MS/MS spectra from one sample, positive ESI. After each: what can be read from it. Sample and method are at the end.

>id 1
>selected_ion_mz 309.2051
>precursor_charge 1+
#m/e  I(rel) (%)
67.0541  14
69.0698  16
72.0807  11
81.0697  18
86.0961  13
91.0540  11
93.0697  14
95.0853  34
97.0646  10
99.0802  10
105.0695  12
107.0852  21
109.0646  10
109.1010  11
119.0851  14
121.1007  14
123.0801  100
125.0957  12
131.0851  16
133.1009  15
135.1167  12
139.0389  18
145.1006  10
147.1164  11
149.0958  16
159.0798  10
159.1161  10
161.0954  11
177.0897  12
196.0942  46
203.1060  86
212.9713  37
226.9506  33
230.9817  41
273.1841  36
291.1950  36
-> Losses from the precursor: H2O to 291.1950, 2 H2O to 273.1841. Small ions: 159.1161 C12H15+, 149.0958 C10H13O+, 147.1164 C11H15+, 145.1006 C11H13+, 139.0389 C7H7O3+, 135.1167 C10H15+, 133.1009 C10H13+, 131.0851 C10H11+, 125.0957 C8H13O+, 123.0801 C8H11O+, 119.0851 C9H11+, 109.1010 C8H13+, 109.0646 C7H9O+, 107.0852 C8H11+, 105.0695 C8H9+, 99.0802 C6H11O+, 97.0646 C6H9O+, 95.0853 C7H11+, 93.0697 C7H9+, 91.0540 C7H7+, 86.0961 C5H12N+, 81.0697 C6H9+, 72.0807 C4H10N+, 69.0698 C5H9+, 67.0541 C5H7+. Observed at 247 s.

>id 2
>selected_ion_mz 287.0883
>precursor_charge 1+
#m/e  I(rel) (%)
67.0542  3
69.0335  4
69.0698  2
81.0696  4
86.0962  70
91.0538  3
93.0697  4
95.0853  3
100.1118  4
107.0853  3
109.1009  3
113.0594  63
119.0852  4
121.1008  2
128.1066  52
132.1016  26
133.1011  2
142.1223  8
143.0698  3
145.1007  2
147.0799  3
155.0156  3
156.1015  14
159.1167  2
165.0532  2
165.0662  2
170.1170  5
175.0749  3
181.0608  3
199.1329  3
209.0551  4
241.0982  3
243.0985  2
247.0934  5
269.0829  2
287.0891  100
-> Small ions: 170.1170 C9H16NO2+, 156.1015 C8H14NO2+, 142.1223 C8H16NO+, 132.1016 C6H14NO2+, 128.1066 C7H14NO+, 119.0852 C9H11+, 113.0594 C6H9O2+, 100.1118 C6H14N+, 93.0697 C7H9+, 86.0962 C5H12N+, 81.0696 C6H9+, 69.0335 C4H5O+. Possible markers: 86.0962 (leucine or isoleucine immonium). Observed at 247 s.

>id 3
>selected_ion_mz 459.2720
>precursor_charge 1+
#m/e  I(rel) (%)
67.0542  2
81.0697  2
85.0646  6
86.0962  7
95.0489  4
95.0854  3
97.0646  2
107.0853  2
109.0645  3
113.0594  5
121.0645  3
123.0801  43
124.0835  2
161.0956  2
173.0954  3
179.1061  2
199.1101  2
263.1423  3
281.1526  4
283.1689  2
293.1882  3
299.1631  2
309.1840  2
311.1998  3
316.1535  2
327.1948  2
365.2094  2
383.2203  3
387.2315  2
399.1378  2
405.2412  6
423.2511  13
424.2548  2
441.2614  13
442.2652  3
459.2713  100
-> Losses from the precursor: H2O to 441.2614, 2 H2O to 423.2511, 3 H2O to 405.2412. Small ions: 123.0801 C8H11O+, 121.0645 C8H9O+, 113.0594 C6H9O2+, 109.0645 C7H9O+, 97.0646 C6H9O+, 95.0854 C7H11+, 95.0489 C6H7O+, 86.0962 C5H12N+, 85.0646 C5H9O+, 67.0542 C5H7+. Possible markers: 86.0962 (leucine or isoleucine immonium). Candidate ion formulas, none certain: C22H40ClN4O4+, score 0.14. Observed at 250 s.

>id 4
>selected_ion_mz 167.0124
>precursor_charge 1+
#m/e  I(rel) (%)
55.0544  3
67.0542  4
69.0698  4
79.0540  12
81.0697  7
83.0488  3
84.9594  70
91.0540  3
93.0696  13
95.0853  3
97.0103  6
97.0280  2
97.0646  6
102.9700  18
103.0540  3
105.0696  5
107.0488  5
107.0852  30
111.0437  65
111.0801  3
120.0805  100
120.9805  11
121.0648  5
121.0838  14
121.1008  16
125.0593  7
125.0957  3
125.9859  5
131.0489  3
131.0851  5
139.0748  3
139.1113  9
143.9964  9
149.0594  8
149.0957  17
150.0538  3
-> Probably not a sample metabolite as such: calcium adduct ion, CaC5H7N2O2+. This scan alone may not settle the call. Confidence 0.74. Observed at 252 s.

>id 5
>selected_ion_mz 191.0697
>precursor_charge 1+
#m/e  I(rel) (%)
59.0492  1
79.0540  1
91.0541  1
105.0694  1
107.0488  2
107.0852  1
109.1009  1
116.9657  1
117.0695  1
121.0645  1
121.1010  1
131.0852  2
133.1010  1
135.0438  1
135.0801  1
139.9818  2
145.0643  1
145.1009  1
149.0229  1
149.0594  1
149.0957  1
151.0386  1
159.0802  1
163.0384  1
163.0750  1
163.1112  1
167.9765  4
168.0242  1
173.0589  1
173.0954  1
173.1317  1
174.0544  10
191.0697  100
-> Ion formula C11H11O3+; adduct and structure open. This scan alone may not settle the call. Observed at 252 s.

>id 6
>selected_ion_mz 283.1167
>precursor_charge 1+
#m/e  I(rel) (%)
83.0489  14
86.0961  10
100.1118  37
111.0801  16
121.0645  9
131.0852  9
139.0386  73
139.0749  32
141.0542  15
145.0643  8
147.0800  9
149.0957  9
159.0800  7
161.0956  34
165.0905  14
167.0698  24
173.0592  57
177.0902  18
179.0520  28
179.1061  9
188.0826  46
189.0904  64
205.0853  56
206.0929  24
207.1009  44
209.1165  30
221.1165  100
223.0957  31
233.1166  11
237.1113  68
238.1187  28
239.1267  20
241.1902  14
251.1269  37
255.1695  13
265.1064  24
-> Ion C14H19O6+, likely [M+H]+ of C14H18O6; structure open. Confidence 0.90. Observed at 252 s.
Peak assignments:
  83.0489 = C5H7O+
  111.0801 = C7H11O+
  121.0645 = C8H9O+
  131.0852 = C10H11+
  139.0386 = C7H7O3+
  139.0749 = C8H11O2+
  141.0542 = C7H9O3+
  145.0643 = C10H9O+
  147.0800 = C10H11O+
  149.0957 = C10H13O+
  159.0800 = C11H11O+
  161.0956 = C11H13O+
  165.0905 = C10H13O2+
  167.0698 = C9H11O3+
  173.0592 = C11H9O2+
  177.0902 = C11H13O2+
  179.1061 = C11H15O2+
  188.0826 = C12H12O2+•
  189.0904 = C12H13O2+ loss of C2H6O4
  205.0853 = C12H13O3+ loss of C2H6O3
  206.0929 = C12H14O3+•
  207.1009 = C12H15O3+ loss of C2H4O3
  209.1165 = C12H17O3+ loss of C2H2O3
  221.1165 = C13H17O3+ loss of CH2O3
  223.0957 = C12H15O4+ loss of C2H4O2
  237.1113 = C13H17O4+ loss of CH2O2
  238.1187 = C13H18O4+•
  239.1267 = C13H19O4+ loss of CO2
  265.1064 = C14H17O5+ loss of H2O

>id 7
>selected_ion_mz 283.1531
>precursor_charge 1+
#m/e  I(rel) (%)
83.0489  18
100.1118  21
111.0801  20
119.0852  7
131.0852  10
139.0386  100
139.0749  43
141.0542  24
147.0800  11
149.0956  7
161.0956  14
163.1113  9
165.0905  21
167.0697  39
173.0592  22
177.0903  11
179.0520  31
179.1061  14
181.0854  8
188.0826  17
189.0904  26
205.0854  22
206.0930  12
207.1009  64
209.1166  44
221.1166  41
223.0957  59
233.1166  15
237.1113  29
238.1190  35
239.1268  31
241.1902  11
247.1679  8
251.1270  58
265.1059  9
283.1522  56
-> Probably not a sample metabolite as such: calcium adduct ion, CaC9H27N2O5+. Confidence 0.60. Observed at 253 s.

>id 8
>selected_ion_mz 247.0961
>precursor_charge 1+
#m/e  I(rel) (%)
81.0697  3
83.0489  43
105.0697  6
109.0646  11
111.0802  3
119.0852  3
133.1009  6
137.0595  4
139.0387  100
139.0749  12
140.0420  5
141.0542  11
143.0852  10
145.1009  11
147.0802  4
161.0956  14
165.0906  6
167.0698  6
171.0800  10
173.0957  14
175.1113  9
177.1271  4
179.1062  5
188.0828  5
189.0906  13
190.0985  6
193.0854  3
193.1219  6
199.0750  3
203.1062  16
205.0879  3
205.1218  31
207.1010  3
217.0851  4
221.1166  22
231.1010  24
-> Ion C14H15O4+, likely [M+H]+ of C14H14O4; structure open. Confidence 0.75. Observed at 254 s.
Peak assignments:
  83.0489 = C5H7O+
  105.0697 = C8H9+
  109.0646 = C7H9O+
  133.1009 = C10H13+
  139.0387 = C7H7O3+
  139.0749 = C8H11O2+
  141.0542 = C7H9O3+
  143.0852 = C11H11+
  145.1009 = C11H13+
  147.0802 = C10H11O+
  161.0956 = C11H13O+ loss of C3H2O3
  165.0906 = C10H13O2+ loss of C4H2O2
  167.0698 = C9H11O3+ loss of C5H4O
  171.0800 = C12H11O+ loss of C2H4O3
  173.0957 = C12H13O+ loss of C2H2O3
  175.1113 = C12H15O+ loss of C2O3
  189.0906 = C12H13O2+ loss of C2H2O2
  203.1062 = C13H15O2+ loss of CO2
  217.0851 = C13H13O3+ loss of CH2O

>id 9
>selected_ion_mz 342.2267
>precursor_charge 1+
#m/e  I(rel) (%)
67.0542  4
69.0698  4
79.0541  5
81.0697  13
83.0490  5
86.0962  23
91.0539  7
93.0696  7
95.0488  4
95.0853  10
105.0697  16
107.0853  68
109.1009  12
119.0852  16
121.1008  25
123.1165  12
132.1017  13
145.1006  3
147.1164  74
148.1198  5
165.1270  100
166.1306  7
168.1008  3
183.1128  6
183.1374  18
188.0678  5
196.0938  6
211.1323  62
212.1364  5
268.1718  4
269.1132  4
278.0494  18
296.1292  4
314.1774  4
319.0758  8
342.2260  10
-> Ion C18H32NO5+, likely [M+H]+ of C18H31NO5; structure open. Likely class: Carboxylic acids and derivatives. Confidence 0.88. Observed at 254 s.
Peak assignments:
  67.0542 = C5H7+
  69.0698 = C5H9+
  79.0541 = C6H7+
  81.0697 = C6H9+
  83.0490 = C5H7O+
  86.0962 = C5H12N+
  91.0539 = C7H7+
  93.0696 = C7H9+
  95.0488 = C6H7O+
  95.0853 = C7H11+
  105.0697 = C8H9+
  107.0853 = C8H11+
  109.1009 = C8H13+
  119.0852 = C9H11+
  123.1165 = C9H15+
  132.1017 = C6H14NO2+
  147.1164 = C11H15+
  165.1270 = C11H17O+
  183.1374 = C11H19O2+
  211.1323 = C12H19O3+
  342.2260 = C18H32NO5+ precursor

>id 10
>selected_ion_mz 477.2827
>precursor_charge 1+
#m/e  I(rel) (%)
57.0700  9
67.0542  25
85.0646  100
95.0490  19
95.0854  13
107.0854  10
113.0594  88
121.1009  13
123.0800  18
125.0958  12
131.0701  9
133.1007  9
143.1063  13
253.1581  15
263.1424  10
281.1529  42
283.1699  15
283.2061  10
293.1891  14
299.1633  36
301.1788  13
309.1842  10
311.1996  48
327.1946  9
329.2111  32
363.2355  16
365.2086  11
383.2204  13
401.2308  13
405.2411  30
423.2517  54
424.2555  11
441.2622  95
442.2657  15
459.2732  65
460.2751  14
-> Ion C27H41O7+, likely [M+H]+ of C27H40O7; structure open. Confidence 0.79. Observed at 255 s.
Peak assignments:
  57.0700 = C4H9+
  67.0542 = C5H7+
  85.0646 = C5H9O+
  95.0490 = C6H7O+
  95.0854 = C7H11+
  107.0854 = C8H11+
  113.0594 = C6H9O2+
  123.0800 = C8H11O+
  125.0958 = C8H13O+
  131.0701 = C6H11O3+
  133.1007 = C10H13+
  143.1063 = C8H15O2+
  253.1581 = C18H21O+
  299.1633 = C19H23O3+
  301.1788 = C19H25O3+
  311.1996 = C21H27O2+
  327.1946 = C21H27O3+
  329.2111 = C21H29O3+
  383.2204 = C24H31O4+ loss of C3H10O3
  401.2308 = C24H33O5+ loss of C3H8O2
  405.2411 = C27H33O3+ loss of H8O4
  423.2517 = C27H35O4+ loss of 3 H2O
  441.2622 = C27H37O5+ loss of 2 H2O
  459.2732 = C27H39O6+ loss of H2O

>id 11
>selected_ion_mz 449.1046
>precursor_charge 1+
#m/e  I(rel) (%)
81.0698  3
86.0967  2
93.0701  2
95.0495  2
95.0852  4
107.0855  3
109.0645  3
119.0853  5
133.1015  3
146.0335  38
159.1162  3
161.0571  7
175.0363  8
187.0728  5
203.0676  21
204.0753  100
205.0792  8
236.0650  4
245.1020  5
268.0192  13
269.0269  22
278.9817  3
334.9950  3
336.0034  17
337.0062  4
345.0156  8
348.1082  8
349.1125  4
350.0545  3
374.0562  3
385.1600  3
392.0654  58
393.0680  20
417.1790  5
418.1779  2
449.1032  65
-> Ion formula probably C20H26NaO6S2+. This scan alone may not settle the call. Confidence 0.71. Observed at 256 s.
Peak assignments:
  119.0853 = C9H11+
  146.0335 = C7H7NaO2+•
  161.0571 = C8H10NaO2+
  175.0363 = C8H8NaO3+
  187.0728 = C10H12NaO2+
  203.0676 = C10H12NaO3+
  204.0753 = C10H13NaO3+•
  268.0192 = C10H13NaO3S2+•
  269.0269 = C10H14NaO3S2+
  449.1032 = C20H26NaO6S2+ precursor

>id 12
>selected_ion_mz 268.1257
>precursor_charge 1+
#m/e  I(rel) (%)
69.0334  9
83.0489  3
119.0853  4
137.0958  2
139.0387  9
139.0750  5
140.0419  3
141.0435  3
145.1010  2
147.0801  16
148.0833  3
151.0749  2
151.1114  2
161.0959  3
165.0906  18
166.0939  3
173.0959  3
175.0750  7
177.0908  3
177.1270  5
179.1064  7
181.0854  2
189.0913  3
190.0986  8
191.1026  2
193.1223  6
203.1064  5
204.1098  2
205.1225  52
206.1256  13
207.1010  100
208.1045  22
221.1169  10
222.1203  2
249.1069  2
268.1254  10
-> Small ions: 69.0334 C4H5O+. Observed at 257 s.

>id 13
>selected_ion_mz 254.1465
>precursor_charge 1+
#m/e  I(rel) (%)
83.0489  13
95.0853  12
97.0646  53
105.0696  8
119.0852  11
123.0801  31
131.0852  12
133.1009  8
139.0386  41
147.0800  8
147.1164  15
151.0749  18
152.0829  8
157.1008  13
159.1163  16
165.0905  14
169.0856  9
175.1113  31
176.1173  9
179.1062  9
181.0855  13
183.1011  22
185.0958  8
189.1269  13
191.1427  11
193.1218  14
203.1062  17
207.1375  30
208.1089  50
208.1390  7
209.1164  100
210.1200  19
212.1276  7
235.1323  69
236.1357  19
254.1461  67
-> Small ions: 97.0646 C6H9O+, 95.0853 C7H11+, 83.0489 C5H7O+. Observed at 257 s.

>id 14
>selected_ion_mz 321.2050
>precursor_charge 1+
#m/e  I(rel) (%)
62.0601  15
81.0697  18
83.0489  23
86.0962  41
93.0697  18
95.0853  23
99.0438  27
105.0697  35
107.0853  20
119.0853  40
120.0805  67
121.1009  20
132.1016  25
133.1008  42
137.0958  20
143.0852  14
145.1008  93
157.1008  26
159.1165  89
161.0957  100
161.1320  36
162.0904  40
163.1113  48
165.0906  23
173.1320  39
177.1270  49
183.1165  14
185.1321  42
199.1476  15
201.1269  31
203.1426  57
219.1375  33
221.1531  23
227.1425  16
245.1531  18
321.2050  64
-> Small ions: 173.1320 C13H17+, 163.1113 C11H15O+, 161.1320 C12H17+, 159.1165 C12H15+, 157.1008 C12H13+, 145.1008 C11H13+, 143.0852 C11H11+, 137.0958 C9H13O+, 133.1008 C10H13+, 132.1016 C6H14NO2+, 120.0805 C8H10N+, 119.0853 C9H11+, 107.0853 C8H11+, 105.0697 C8H9+, 99.0438 C5H7O2+, 95.0853 C7H11+, 93.0697 C7H9+, 86.0962 C5H12N+, 83.0489 C5H7O+, 81.0697 C6H9+, 62.0601 C2H8NO+. Possible markers: 120.0805 (phenylalanine immonium), 86.0962 (leucine or isoleucine immonium). Observed at 260 s.

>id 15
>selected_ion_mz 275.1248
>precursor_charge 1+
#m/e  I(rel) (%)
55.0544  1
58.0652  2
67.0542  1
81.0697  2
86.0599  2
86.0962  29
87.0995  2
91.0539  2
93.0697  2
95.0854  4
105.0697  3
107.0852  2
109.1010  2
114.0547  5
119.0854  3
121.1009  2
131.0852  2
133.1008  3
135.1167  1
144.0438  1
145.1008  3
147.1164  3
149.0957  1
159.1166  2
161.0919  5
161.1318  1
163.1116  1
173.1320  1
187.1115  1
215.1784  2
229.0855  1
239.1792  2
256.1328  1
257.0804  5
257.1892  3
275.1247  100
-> Small ions: 161.0919 C6H13N2O3+, 159.1166 C12H15+, 149.0957 C10H13O+, 147.1164 C11H15+, 145.1008 C11H13+, 133.1008 C10H13+, 131.0852 C10H11+, 119.0854 C9H11+, 114.0547 C5H8NO2+, 109.1010 C8H13+, 107.0852 C8H11+, 105.0697 C8H9+, 95.0854 C7H11+, 93.0697 C7H9+, 91.0539 C7H7+, 86.0962 C5H12N+, 86.0599 C4H8NO+, 81.0697 C6H9+, 58.0652 C3H8N+. Possible markers: 86.0962 (leucine or isoleucine immonium). Observed at 261 s.

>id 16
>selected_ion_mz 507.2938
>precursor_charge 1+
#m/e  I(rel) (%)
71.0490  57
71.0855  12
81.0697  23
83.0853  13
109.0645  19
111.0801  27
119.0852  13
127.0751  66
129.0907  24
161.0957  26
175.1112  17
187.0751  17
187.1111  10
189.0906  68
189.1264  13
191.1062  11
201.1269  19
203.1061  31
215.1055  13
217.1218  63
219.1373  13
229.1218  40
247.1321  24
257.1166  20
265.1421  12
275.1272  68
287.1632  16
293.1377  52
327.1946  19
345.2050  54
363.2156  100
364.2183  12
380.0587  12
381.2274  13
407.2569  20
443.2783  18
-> Ion formula probably C28H43O8+. Confidence 0.81. Observed at 262 s.
Peak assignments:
  71.0490 = C4H7O+
  71.0855 = C5H11+
  81.0697 = C6H9+
  83.0853 = C6H11+
  109.0645 = C7H9O+
  111.0801 = C7H11O+
  119.0852 = C9H11+
  127.0751 = C7H11O2+
  129.0907 = C7H13O2+
  161.0957 = C11H13O+
  175.1112 = C12H15O+
  187.0751 = C12H11O2+
  187.1111 = C13H15O+
  189.0906 = C12H13O2+
  189.1264 = C13H17O+
  191.1062 = C12H15O2+
  201.1269 = C14H17O+
  203.1061 = C13H15O2+
  215.1055 = C14H15O2+
  217.1218 = C14H17O2+
  219.1373 = C14H19O2+
  229.1218 = C15H17O2+
  247.1321 = C15H19O3+
  257.1166 = C16H17O3+
  265.1421 = C15H21O4+
  275.1272 = C16H19O4+
  287.1632 = C18H23O3+
  293.1377 = C16H21O5+
  327.1946 = C21H27O3+
  345.2050 = C21H29O4+
  363.2156 = C21H31O5+
  381.2274 = C21H33O6+
  407.2569 = C27H35O3+
  443.2783 = C27H39O5+ loss of CH2O2 + H2O

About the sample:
Source: Alternaria
Instrument: Q Exactive
Preparation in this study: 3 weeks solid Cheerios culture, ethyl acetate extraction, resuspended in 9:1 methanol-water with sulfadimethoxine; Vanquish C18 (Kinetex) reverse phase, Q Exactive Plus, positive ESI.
Time: 3 weeks
Method: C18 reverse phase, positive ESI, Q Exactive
Extract: ethyl acetate
Material: fungal culture extract
Data set: Chemical and Genetic Fungal Diversity
